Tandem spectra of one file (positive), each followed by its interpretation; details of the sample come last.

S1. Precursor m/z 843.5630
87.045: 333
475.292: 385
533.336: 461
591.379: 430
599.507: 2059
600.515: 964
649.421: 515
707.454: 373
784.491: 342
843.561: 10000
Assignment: Mass differences fit C3H9N to 784.491. Low-mass fragments fit 87.045 C4H7O2+. Retention time: 10.8 min.

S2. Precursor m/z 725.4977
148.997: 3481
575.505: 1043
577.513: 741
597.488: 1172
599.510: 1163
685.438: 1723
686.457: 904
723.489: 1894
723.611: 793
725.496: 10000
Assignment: Tentative composition C39H73NaO8P+. The selected precursor is its M+2 isotope peak. Retention time: 12.8 min.

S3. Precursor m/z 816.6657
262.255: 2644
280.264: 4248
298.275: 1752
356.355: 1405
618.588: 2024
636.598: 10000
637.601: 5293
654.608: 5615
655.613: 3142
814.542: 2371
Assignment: Tentative composition C46H90NO10+. This scan alone may not settle the call. Retention time: 11.4 min.
Peaks: 262.255 = C18H32N+; 280.264 = C18H34NO+; 298.275 = C18H36NO2+; 356.355 = C22H46NO2+; 636.598 = C40H78NO4+; 654.608 = C40H80NO5+

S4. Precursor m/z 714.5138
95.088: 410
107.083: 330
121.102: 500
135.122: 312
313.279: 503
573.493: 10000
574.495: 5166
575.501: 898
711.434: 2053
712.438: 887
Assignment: Ion formula C39H73NO8P+; adduct and structure open. Retention time: 10.8 min.

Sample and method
Source given for the study: food metagenome
Instrument: maXis
Preparation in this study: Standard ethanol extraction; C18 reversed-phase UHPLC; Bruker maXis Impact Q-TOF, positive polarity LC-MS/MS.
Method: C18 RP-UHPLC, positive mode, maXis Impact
Treatment: raw
Extract: ethanol
Material: white asparagus
Title: GFOP - Food - Plate12 fruit vegetable
MassIVE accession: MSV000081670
